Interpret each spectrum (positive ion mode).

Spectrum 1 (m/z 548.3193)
72.0451   34 <C3H6NO+> / 88.0222   100 <C3H6NS+> / 89.0602   4 / 121.0650   4 <C8H9O+> / 177.1275   18 <C12H17O+> / 196.0792   4 <C10H14NOS+> / 208.0793   5 <C11H14NOS+> / 316.1366   19 <C18H22NO2S+> / 328.1366   34 <C19H22NO2S+> / 329.1396   6 / 384.1993   24 <C23H30NO2S+ (loss of C11H16O)> / 385.2024   4 / 436.1944   18 <C26H30NO3S+ (loss of C8H16)>
Assignment: Tentative composition C34H46NO3S+. Estimated probability 0.57. Retention time: 367 s.

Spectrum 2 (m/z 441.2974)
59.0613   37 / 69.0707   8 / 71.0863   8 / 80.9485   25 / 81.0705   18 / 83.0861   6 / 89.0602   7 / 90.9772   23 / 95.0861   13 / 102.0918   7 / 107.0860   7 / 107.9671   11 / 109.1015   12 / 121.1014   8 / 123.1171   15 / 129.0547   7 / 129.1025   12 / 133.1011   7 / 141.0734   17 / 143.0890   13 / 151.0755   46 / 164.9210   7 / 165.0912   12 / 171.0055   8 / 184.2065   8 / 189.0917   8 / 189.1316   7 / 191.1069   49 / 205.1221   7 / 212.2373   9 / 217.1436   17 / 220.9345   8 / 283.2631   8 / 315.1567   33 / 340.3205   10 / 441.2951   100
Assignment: Small ions: 133.1011 C10H13+, 121.1014 C9H13+, 109.1015 C8H13+, 107.0860 C8H11+, 102.0918 C5H12NO+, 95.0861 C7H11+, 89.0602 C4H9O2+, 83.0861 C6H11+, 81.0705 C6H9+, 71.0863 C5H11+, 69.0707 C5H9+, 59.0613 C2H7N2+. No formula scored well. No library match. Retention time: 372 s.

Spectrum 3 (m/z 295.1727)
57.0707   10 <C4H9+> / 69.0707   12 <C5H9+> / 71.0863   4 <C5H11+> / 80.9485   7 / 81.0705   5 <C6H9+> / 83.0862   5 <C6H11+> / 90.9772   7 / 95.0861   6 <C7H11+> / 96.9222   7 / 97.1017   5 <C7H13+ (loss of C10H14O2S)> / 105.0703   12 <C8H9+ (loss of C9H18O2S)> / 109.1015   8 <C8H13+ (loss of C9H14O2S)> / 133.0650   43 <C9H9O+ (loss of C8H18OS)> / 134.0732   19 <C9H10O+•> / 135.0806   100 <C9H11O+ (loss of C8H16OS)> / 136.0840   8 / 143.0892   5 <C8H15S+ (loss of C9H12O2)> / 151.0754   23 <C9H11O2+ (loss of C8H16S)> / 164.9203   19 / 165.0370   47 <C9H9OS+ (loss of C8H18O)> / 167.0526   14 <C9H11OS+ (loss of C8H16O)> / 179.0527   19 <C10H11OS+ (loss of C7H16O)> / 223.1445   11 / 239.1067   24 / 265.1911   5 / 266.8927   8 / 277.1624   6 <C17H25OS+ (loss of H2O)> / 295.1698   9
Assignment: Tentative composition C17H27O2S+. A better scan would help confirm this. Estimated probability 0.77. Retention time: 368 s.

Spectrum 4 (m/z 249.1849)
133.1015   5 <C10H13+ (loss of C6H12O2)> / 150.0677   41 <C9H10O2+•> / 160.1249   14 <C12H16+•> / 161.0963   100 <C11H13O+ (loss of C5H12O)> / 162.0996   10 / 176.1198   7
Assignment: Ion C16H25O2+, likely [M+H]+ of C16H24O2; structure open. Estimated probability 0.86. Retention time: 369 s.

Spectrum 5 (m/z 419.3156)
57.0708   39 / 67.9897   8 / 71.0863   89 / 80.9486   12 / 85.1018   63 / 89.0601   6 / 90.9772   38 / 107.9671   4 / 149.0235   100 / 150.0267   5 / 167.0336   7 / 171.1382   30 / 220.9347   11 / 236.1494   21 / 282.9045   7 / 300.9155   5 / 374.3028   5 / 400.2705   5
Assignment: Ranked ion formulas (unconfirmed): C26H43O4+ 0.85. Top candidate: [M+H]+ of C26H42O4. Under C26H43O4+: peaks explained: 171.1382 C10H19O2+, 167.0336 C8H7O4+, 149.0235 C8H5O3+, 85.1018 C6H13+, 71.0863 C5H11+, 57.0708 C4H9+. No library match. Retention time: 368 s.

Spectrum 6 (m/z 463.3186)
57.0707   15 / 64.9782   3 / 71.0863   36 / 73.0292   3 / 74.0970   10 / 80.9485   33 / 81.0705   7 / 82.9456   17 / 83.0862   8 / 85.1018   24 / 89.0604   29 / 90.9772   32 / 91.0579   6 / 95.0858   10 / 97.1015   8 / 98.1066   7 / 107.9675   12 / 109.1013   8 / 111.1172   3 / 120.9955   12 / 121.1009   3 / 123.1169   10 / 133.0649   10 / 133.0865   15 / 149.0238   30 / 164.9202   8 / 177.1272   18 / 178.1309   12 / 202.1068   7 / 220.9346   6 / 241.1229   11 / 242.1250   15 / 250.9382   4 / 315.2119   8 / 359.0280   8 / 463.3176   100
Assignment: Small ions: 133.0865 C6H13O3+, 121.1009 C9H13+, 111.1172 C8H15+, 109.1013 C8H13+, 97.1015 C7H13+, 95.0858 C7H11+, 89.0604 C4H9O2+, 85.1018 C6H13+, 83.0862 C6H11+, 81.0705 C6H9+, 74.0970 C4H12N+, 73.0292 C3H5O2+, 71.0863 C5H11+, 57.0707 C4H9+. Possible markers: 133.0865 (polyethylene glycol unit), 89.0604 (polyethylene glycol unit). No formula scored well. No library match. Retention time: 369 s.

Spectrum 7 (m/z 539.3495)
57.0707   3 <C4H9+> / 59.9282   5 / 71.0862   3 <C5H11+> / 73.0291   2 <C3H5O2+> / 80.9486   13 / 81.0703   3 <C6H9+> / 82.9456   4 / 84.0812   2 / 85.1018   2 <C6H13+> / 89.0603   9 / 90.9773   5 / 96.9222   3 / 102.0917   6 / 107.9673   5 / 119.0858   21 <C9H11+> / 123.1171   6 / 133.0862   6 / 167.0554   3 / 186.1018   12 <C11H15NaO+•> / 199.1091   3 <C12H16NaO+> / 202.1081   3 / 220.9347   2 / 223.0635   6 / 225.0430   3 / 282.2791   3 / 283.2624   3 / 299.0617   6 / 300.0626   3 / 301.0599   3 / 340.3217   3 / 362.2222   12 <C23H31NaO2+•> / 363.2267   7 / 375.2293   10 <C24H32NaO2+ (loss of C11H16O)> / 376.2352   3 / 523.3189   3 <C34H44NaO3+ (loss of CH4)> / 539.3496   100 <C35H48NaO3+ (precursor)>
Assignment: Tentative composition C35H48NaO3+. Estimated probability 0.69. Retention time: 368 s.

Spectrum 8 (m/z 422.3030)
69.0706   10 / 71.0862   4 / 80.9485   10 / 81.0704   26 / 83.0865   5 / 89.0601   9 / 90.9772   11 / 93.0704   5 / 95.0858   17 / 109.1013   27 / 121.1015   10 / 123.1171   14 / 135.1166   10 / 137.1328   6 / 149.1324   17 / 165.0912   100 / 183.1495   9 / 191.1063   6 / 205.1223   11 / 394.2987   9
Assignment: Small ions: 149.1324 C11H17+, 137.1328 C10H17+, 135.1166 C10H15+, 121.1015 C9H13+, 109.1013 C8H13+, 95.0858 C7H11+, 89.0601 C4H9O2+, 83.0865 C6H11+, 81.0704 C6H9+, 69.0706 C5H9+. Ranked ion formulas (unconfirmed): C21H45NO5P+ 0.22. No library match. Retention time: 368 s.

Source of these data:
Organism or sample type: Mus musculus
Instrument: Q Exactive Plus
Sample metadata: material: cells; strain: Neuro-2a; treatment: imidacloprid
Study: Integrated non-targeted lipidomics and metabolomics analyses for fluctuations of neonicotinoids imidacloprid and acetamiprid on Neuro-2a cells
